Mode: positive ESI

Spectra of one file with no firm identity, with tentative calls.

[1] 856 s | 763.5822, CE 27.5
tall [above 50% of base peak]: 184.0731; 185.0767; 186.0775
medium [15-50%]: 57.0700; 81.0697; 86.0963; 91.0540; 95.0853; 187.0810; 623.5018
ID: Fragments with one fitting formula: 95.0853 C7H11+, 91.0540 C7H7+, 86.0963 C5H12N+, 81.0697 C6H9+, 57.0700 C4H9+.

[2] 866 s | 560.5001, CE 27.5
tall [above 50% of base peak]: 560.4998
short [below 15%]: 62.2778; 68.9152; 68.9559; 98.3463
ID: Ion formula C34H67NNaO3+; adduct and structure open. Another ion of the same compound would help confirm this.

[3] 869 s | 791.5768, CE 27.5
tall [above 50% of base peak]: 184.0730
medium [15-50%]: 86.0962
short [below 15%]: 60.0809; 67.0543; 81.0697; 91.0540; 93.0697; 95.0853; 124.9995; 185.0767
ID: Likely the lipid PC O-38:7 (C46H80NO7P, [M+H]+). The selected precursor is its M+1 isotope peak. (p = 0.83)

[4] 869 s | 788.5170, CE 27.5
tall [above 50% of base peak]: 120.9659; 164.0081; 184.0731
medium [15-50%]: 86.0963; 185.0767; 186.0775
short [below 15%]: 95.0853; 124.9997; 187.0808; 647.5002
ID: Ion formula probably C43H76NNaO8P+. (p = 0.71).
Fragment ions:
- m/z 164.0081 C2H8NNaO4P+
- m/z 95.0853 C7H11+
- m/z 86.0963 C5H12N+

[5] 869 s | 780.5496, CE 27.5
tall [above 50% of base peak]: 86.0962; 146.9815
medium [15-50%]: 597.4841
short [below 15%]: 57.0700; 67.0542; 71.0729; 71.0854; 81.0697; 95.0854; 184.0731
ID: Ion C42H80NNaO8P+, likely [M+Na]+ of C42H80NO8P; structure open. Class: Glycerophospholipids. (p = 0.81).
Fragment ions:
- m/z 146.9815 C2H5NaO4P+
- m/z 95.0854 C7H11+
- m/z 86.0962 C5H12N+
- m/z 81.0697 C6H9+
- m/z 71.0854 C5H11+
- m/z 67.0542 C5H7+
- m/z 57.0700 C4H9+

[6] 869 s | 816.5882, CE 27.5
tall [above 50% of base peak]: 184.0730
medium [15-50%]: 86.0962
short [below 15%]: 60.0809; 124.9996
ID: Ion formula probably C46H84NNaO7P+. Class: Glycerophospholipids. (p = 0.57).
Fragment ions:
- m/z 86.0962 C5H12N+

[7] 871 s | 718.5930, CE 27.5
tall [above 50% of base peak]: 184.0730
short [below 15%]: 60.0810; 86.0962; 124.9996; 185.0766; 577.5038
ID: Likely the lipid SM 35:1;O2 (C40H82N2O6P, [M]+). The selected precursor is its M+1 isotope peak. (p = 0.84)

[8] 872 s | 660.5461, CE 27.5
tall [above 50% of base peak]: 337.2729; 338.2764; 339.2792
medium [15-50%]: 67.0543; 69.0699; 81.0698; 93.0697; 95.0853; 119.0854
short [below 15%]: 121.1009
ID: Ion formula probably C41H72NO5+. The selected precursor is its M+2 isotope peak. (p = 0.88)
